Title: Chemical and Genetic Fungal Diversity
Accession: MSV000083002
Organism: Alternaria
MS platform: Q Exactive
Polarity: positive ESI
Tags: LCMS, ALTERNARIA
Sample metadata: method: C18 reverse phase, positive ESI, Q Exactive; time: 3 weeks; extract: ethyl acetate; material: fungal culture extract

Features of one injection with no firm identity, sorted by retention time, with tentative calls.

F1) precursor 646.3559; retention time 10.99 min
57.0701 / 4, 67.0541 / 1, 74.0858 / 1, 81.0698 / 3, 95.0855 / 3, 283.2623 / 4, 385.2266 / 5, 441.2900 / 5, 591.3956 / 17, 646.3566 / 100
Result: Tentative composition C31H53KN5O7+. This ion alone may not settle the call.

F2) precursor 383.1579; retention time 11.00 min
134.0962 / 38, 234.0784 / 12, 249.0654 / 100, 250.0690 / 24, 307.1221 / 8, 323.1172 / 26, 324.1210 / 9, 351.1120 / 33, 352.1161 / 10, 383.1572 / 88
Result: Low-mass fragments fit 134.0962 C9H12N+.

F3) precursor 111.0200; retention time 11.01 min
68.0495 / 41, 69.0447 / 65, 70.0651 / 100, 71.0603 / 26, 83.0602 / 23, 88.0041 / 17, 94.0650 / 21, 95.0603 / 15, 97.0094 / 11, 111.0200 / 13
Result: Unknown.

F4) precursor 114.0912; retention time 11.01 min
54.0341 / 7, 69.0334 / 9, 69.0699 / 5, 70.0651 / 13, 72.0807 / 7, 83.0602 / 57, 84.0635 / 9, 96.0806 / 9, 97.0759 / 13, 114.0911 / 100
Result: C6H12NO+; most likely C6H11NO as [M+H]+. No structure assigned.

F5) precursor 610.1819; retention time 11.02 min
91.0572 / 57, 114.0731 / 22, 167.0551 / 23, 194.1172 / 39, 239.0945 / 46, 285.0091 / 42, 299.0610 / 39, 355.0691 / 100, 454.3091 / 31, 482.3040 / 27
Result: Reads as siloxane background ion. This scan alone may not settle the call.

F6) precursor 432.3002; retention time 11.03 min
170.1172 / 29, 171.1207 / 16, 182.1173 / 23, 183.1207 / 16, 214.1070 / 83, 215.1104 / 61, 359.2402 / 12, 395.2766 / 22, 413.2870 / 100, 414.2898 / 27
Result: Low-mass fragments fit 170.1172 C9H16NO2+.

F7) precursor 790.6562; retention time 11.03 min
67.0543 / 70 <C5H7+>, 69.0699 / 22 <C5H9+>, 81.0698 / 49 <C6H9+>, 83.0854 / 26 <C6H11+>, 95.0854 / 44 <C7H11+>, 109.1010 / 100 <C8H13+>, 173.1170 / 23 <C9H17O3+>, 491.3723 / 80 <C30H51O5+>, 493.3893 / 89 <C30H53O5+>, 601.5179 / 50 <C39H69O4+ (C9H19NO3 lost)>
Result: C48H88NO7+; most likely C48H84O7 as [M+NH4]+. No structure assigned. Likely class: Glycerolipids.

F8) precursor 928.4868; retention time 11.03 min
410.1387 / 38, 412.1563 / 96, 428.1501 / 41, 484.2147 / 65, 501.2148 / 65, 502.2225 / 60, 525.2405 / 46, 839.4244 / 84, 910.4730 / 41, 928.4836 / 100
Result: Unknown.
